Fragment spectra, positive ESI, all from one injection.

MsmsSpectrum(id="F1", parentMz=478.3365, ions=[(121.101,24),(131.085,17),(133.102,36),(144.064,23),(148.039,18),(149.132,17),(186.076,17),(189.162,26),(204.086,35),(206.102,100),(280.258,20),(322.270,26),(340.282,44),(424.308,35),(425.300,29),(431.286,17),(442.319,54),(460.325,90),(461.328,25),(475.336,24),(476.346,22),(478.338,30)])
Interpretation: Tentative composition C24H48NO8+. It comes off at 7.4 min.

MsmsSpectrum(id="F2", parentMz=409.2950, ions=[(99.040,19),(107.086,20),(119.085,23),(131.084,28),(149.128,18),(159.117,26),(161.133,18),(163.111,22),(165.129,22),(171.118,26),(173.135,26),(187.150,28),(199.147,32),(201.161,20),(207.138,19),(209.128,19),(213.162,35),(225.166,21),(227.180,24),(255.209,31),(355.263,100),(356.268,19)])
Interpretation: Ion formula C24H41O5+; adduct and structure open. Some main peaks are unassigned, so the spectrum may be mixed. It comes off at 7.2 min.

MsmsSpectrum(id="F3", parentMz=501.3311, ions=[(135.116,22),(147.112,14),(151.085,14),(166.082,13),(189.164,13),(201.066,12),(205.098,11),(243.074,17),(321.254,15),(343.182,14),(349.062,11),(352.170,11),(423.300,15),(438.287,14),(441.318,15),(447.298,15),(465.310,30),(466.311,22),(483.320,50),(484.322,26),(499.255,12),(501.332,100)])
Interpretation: Tentative composition C29H45N2O5+. It comes off at 7.5 min.

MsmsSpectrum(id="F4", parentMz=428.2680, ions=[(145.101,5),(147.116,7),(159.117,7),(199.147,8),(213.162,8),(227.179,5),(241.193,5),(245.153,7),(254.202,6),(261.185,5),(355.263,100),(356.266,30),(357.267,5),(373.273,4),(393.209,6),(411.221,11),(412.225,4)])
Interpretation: By mass alone: 159.117 C12H15+, 147.116 C11H15+, 145.101 C11H13+. It comes off at 7.2 min.

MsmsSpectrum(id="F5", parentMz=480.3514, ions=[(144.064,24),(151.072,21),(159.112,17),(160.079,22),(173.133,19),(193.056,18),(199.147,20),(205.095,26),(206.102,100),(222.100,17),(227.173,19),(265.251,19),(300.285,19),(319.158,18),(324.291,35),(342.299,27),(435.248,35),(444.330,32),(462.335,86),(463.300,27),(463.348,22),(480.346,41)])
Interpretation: Losses from the precursor: 2 H2O to 444.330. By mass alone: 173.133 C13H17+. It comes off at 7.9 min.

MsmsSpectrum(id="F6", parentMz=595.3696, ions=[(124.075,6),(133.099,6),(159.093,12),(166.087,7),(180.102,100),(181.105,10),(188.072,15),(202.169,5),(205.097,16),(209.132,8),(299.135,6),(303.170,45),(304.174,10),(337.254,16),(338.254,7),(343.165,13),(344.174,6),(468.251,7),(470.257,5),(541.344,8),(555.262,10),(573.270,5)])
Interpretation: [M+H]+ of C35H50N2O6; a weak lead is Trp-CA, CC(CCC(=O)NC(Cc1c[nH]c2ccccc12)C(=O)O)C1CCC2C3C(O)CC4CC(O)CCC4(C)C3CC(O)C12C or something close to it. A better scan would help confirm this. It comes off at 7.6 min.
Fragment ions: m/z 124.075 C7H10NO+; m/z 180.102 C10H14NO2+; m/z 205.097 C11H13N2O2+; m/z 209.132 C16H17+; m/z 303.170 C17H23N2O3+; m/z 338.254 C16H36NO6+; m/z 343.165 C19H23N2O4+; m/z 541.344 C35H45N2O3+
Chance of each structure for C35H50N2O6 [M+H]+: Trp-CA, CC(CCC(=O)NC(Cc1c[nH]c2ccccc12)C(=O)O)C1CCC2C3C(O)CC4CC(O)CCC4(C)C3CC(O)C12C 23%; CC(CCC(=O)n1cc(CC(N)C(=O)O)c2ccccc21)C1CCC2C3C(O)CC4CC(O)CCC4(C)C3CC(O)C12C 5%; CC(CCC(=O)NCCCN1C(=O)c2ccccc2C1=O)C1CCC2C3C(O)CC4CC(O)CCC4(C)C3CC(O)C12C 3%; something else 69%

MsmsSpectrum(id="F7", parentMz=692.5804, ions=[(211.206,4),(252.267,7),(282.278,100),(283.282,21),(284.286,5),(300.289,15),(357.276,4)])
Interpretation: Ranked ion formulas (unconfirmed): C42H78NO6+ (score 0.71, explains 63%). Top candidate: [M+NH4]+ of C42H74O6. Under C42H78NO6+: peaks explained: 357.276 C24H37O2+, 300.289 C18H38NO2+, 282.278 C18H36NO+, 252.267 C17H34N+, 211.206 C14H27O+. It comes off at 8.5 min.

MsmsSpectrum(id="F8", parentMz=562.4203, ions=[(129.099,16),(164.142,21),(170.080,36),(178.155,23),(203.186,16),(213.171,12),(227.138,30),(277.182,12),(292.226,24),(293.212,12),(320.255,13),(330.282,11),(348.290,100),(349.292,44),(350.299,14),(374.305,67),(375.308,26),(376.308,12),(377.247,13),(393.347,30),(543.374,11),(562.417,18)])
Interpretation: Ranked ion formulas (unconfirmed): C32H56N3O5+ (score 0.24, explains 85%). By mass alone: 164.142 C11H18N+. It comes off at 7.6 min.

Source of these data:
The study covers: Homo sapiens, Rattus norvegicus
Acquired on: maXis
Preparation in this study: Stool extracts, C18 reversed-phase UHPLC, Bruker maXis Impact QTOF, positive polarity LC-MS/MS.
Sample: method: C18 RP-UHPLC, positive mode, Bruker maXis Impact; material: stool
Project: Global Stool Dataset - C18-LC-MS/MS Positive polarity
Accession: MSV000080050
